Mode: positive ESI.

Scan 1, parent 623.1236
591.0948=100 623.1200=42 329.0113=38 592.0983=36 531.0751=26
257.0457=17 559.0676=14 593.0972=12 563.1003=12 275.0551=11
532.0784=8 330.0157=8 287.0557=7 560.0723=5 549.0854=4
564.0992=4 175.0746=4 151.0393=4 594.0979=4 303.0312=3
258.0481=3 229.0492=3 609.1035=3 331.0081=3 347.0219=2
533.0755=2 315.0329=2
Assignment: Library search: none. No confident formula. Precursor loses CH4O to 591.0948, C2H4O2 to 563.1003. Elutes at 623 s.

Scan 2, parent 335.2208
335.2192=100 [C18H32NaO4+ (precursor)] 153.0898=11 [C7H14NaO2+ loss of C11H18O2] 205.1205=7 [C11H18NaO2+ loss of C7H14O2] 149.0614=2 332.3268=1
154.0921=1 179.9642=1 333.2001=1 240.2702=1 91.0557=1
206.1239=1 330.0895=1 257.0230=1
Assignment: Best ion formula, uncertain: C18H32NaO4+. A better scan would help confirm this. Elutes at 625 s.

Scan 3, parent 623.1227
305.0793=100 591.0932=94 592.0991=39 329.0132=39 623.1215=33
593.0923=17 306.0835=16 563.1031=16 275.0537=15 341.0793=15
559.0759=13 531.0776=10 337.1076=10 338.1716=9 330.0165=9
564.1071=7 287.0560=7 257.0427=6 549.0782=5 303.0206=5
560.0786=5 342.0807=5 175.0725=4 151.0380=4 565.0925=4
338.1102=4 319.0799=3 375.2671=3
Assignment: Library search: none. No confident formula. Precursor loses CH4O to 591.0932, C2H4O2 to 563.1031. Elutes at 628 s.

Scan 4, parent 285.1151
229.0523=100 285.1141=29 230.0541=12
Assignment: Best ion formula, uncertain: C17H17O4+. A better scan would help confirm this. Some main peaks are unassigned, so the spectrum may be mixed. Elutes at 634 s.

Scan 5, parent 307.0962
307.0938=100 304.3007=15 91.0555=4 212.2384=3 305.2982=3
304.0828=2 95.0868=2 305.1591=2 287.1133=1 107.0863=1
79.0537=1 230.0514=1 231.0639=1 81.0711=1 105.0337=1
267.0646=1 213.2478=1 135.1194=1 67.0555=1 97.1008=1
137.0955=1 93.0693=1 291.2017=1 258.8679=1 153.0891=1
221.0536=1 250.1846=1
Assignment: Best ion formula, uncertain: C17H16NaO4+. A better scan would help confirm this. Elutes at 634 s.

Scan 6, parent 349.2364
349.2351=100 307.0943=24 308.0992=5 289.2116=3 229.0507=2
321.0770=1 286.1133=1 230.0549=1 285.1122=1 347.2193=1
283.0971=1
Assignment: The ion is C19H34NaO4+. This ion alone may not settle the call. Elutes at 635 s.

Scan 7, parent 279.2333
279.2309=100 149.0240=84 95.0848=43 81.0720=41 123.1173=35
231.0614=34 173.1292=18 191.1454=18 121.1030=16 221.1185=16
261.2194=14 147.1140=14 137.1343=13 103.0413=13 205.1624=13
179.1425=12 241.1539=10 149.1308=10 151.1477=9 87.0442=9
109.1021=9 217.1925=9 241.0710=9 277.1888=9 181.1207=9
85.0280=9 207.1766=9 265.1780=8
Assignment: The ion is C18H31O2+. Some main peaks are unassigned, so the spectrum may be mixed. Elutes at 643 s.

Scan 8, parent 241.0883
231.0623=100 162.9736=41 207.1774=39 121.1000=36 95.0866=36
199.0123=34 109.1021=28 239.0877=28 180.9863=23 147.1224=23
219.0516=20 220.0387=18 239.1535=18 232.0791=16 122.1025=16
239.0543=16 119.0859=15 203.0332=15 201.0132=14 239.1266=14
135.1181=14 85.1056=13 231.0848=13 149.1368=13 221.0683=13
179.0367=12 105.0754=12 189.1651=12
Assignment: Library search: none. No confident formula. Low-mass fragments fit 119.0859 C9H11+, 109.1021 C8H13+. Elutes at 644 s.

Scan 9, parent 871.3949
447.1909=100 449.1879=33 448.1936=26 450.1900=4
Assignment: Best ion formula, uncertain: C46H66Cl2NaO10+. Elutes at 646 s.

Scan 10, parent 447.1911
447.1903=100 [C23H33ClNaO5+ (precursor)] 220.9979=6 [C9H7ClNaO3+] 249.1826=3 [C14H26NaO2+ loss of C9H7ClO3] 222.9949=2 323.0540=1
222.0037=1 223.0920=1 123.1233=1 201.0142=1 199.0173=1
257.1244=1 179.0854=1 [C14H11+] 253.0100=1 301.0615=1 [C15H15ClNaO3+ loss of C8H18O2] 445.2039=1
413.2004=1 133.1017=1 [C10H13+] 163.1069=1 353.1916=1 260.9957=1
159.1143=1 335.1877=1 [C19H27O5+ loss of C4H6ClNa]
Assignment: C23H33ClNaO5+; most likely C23H33ClO5 as [M+Na]+. No structure assigned. This ion alone may not settle the call. Elutes at 648 s.

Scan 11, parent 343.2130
269.2109=100 [C16H29O3+ loss of C2H2O3] 209.1900=51 [C14H25O+ loss of C4H6O5] 255.1958=48 [C15H27O3+ loss of C3H4O3] 237.1845=29 [C15H25O2+ loss of C3H6O4] 270.2138=20
272.2300=15 265.1812=13 [C16H25O3+ loss of C2H6O3] 297.2043=13 210.1943=10 191.1797=9 [C14H23+ loss of C4H8O6]
256.1983=8 247.1700=7 [C16H23O2+ loss of C2H8O4] 219.1738=6 [C15H23O+ loss of C3H8O5] 97.1004=6 [C7H13+] 238.1882=6
111.1173=5 [C8H15+] 115.0399=5 [C5H7O3+] 293.1747=4 [C17H25O4+ loss of CH6O2] 135.1170=4 201.1652=4
109.1017=4 121.1010=3 251.1996=3 83.0860=2 271.2170=2
266.1838=2 95.0858=2
Assignment: Tentatively 2-(1-carboxydodecyl)-5-oxooxolane-2-carboxylic acid, CCCCCCCCCCCC(C(=O)O)C1(C(=O)O)CCC(=O)O1 or a related isomer (C18H30O6, [M+H]+). Elutes at 653 s.
Possible structures for C18H30O6 [M+H]+ (probability): 2-(2-methoxycarbonyl-5-oxooxolan-2-yl)dodecanoic acid, CCCCCCCCCCC(C(=O)O)C1(C(=O)OC)CCC(=O)O1 0.14 | CCCCCCCCCCC(C(=O)OC)C1(C(=O)O)CCC(=O)O1 (in silico) 0.07 | 2-(1-carboxydodecyl)-5-oxooxolane-2-carboxylic acid, CCCCCCCCCCCC(C(=O)O)C1(C(=O)O)CCC(=O)O1 0.06 | not listed 0.73

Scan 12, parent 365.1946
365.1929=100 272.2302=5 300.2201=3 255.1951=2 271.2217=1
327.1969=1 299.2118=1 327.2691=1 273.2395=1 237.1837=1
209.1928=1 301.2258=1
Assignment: Best ion formula, uncertain: C18H30NaO6+. This ion alone may not settle the call. Elutes at 654 s.

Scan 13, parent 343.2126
269.2105=100 [C16H29O3+ loss of C2H2O3] 209.1900=47 [C14H25O+ loss of C4H6O5] 255.1964=39 [C15H27O3+ loss of C3H4O3] 237.1848=38 [C15H25O2+ loss of C3H6O4] 340.1583=16
270.2142=15 340.0585=12 297.2066=11 [C17H29O4+ loss of CH2O2] 163.0792=11 265.2134=9
265.1797=9 [C16H25O3+ loss of C2H6O3] 189.0914=8 135.1167=8 [C10H15+] 256.1978=8 210.1965=8
341.1549=7 190.0907=7 238.1910=6 115.0379=6 149.1312=6
111.1151=6 191.1825=5 105.0361=4 123.1167=4 [C9H15+] 275.1659=4 [C17H23O3+ loss of CH8O3]
299.1612=4 83.0872=4 121.1021=4 [C9H13+]
Assignment: Best ion formula, uncertain: C18H31O6+. This ion alone may not settle the call. Elutes at 656 s.

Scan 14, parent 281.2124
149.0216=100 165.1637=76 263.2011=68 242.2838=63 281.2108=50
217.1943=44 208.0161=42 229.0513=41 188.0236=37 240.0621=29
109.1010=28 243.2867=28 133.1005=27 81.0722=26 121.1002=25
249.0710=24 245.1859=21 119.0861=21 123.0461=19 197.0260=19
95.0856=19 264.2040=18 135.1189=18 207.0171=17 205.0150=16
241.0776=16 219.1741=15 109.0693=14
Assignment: The ion is C17H29O3+. Some main peaks are unassigned, so the spectrum may be mixed. Elutes at 665 s.

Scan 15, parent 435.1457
435.1440=100 [C25H23O7+ (precursor)] 219.0661=20 [C12H11O4+] 243.0652=18 [C14H11O4+ loss of C11H12O3] 407.1474=17 [C24H23O6+ loss of CO] 244.0717=10
229.0478=4 408.1528=4 177.0548=4 [C10H9O3+] 191.0700=3 [C11H11O3+] 315.0499=3 [C16H11O7+ loss of C9H12]
215.0701=2 [C13H11O3+] 220.0697=2 245.0782=2 393.0945=2 417.1306=2
109.0651=2 [C7H9O+] 225.0542=2 [C14H9O3+] 187.0748=2 [C12H11O2+] 257.0789=2 379.1166=2 [C22H19O6+ loss of C3H4O]
409.1496=1 230.0593=1 379.1540=1 [C23H23O5+ loss of C2O2] 119.0518=1 243.0945=1
163.0765=1 [C10H11O2+] 389.1321=1 418.1421=1
Assignment: Best ion formula, uncertain: C25H23O7+. Elutes at 678 s.

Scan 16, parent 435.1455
205.1219=100 [C13H17O2+] 435.1425=40 [C25H23O7+ (precursor)] 383.1488=31 315.0454=14 203.1059=12 [C13H15O2+]
219.0653=12 [C12H11O4+] 243.0642=10 222.1108=6 367.1165=6 [C21H19O6+ loss of C4H4O] 203.1797=6
407.1447=4 408.1552=3 191.1841=3 217.1266=3 194.1146=3
315.1054=3 371.1134=3 195.1229=3 133.1064=2 191.0724=2
215.0687=2 244.0740=2 407.1874=2
Assignment: Best ion formula, uncertain: C25H23O7+. A better scan would help confirm this. Elutes at 680 s.

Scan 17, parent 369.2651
95.0868=100 [C7H11+] 93.0699=66 [C7H9+] 135.1168=48 [C10H15+] 109.1010=47 [C8H13+] 121.1021=44 [C9H13+]
149.1312=38 81.0716=30 291.2300=28 107.0840=25 231.2099=25 [C17H27+ loss of C4H10O5]
249.2214=22 [C17H29O+ loss of C4H8O4] 123.1189=13 91.0535=13 [C7H7+] 367.2663=11 133.1021=11 [C10H13+]
161.1317=10 119.0855=10 [C9H11+] 96.0881=10 147.1165=10 [C11H15+] 175.1476=9 [C13H19+ loss of C8H18O5]
97.0662=9 97.0988=9 122.1086=8 189.1624=8 283.2636=7 [C18H35O2+ loss of C3H2O3]
83.0869=7 [C6H11+] 137.1322=7 [C10H17+] 125.0942=7
Assignment: C21H37O5+; most likely C21H36O5 as [M+H]+. No structure assigned. Elutes at 708 s.
Possible structures for C21H36O5 [M+H]+ (probability): 1,4r-diacetoxy-2r-hydroxy-n-heptadec-16-yne, C#CCCCCCCCCCCCC(CC(O)COC(C)=O)OC(C)=O 0.14 | not listed 0.86

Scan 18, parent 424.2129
368.1496=100 [C21H22NO5+ loss of C4H8] 369.1509=24 424.2091=12 [C25H30NO5+ (precursor)] 301.0698=6 282.0756=4 [C16H12NO4+ loss of C9H18O]
352.1548=3 370.1543=3 297.0988=3
Assignment: C25H30NO5+; most likely C25H29NO5 as [M+H]+. No structure assigned. Elutes at 712 s.

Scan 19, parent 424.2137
368.1485=100 [C21H22NO5+ loss of C4H8] 369.1536=24 424.2110=17 [C25H30NO5+ (precursor)] 165.0195=7 [C8H5O4+] 282.0790=6
297.0974=5 301.0714=4 352.1548=3 370.1639=2
Assignment: C25H30NO5+; most likely C25H29NO5 as [M+H]+. No structure assigned. Elutes at 713 s.

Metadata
Instrument: Maxis II HD Bruker q-TOF
Study design: A spectral library dataset of NIH natural products plate 15 acquired with different MS/MS precursor filtering (isolation) windows from 0.5 to 10 Da. The design tests how window width affects acquisition; blanks are included.
Material: NIH natural products library plate 15
Method: filtering window 7 Da
Dataset: Filtering window from 0.5 to 10 Da - NIH natural products plate 15
Keywords: Spectral libraries, Filtering windows, NIH
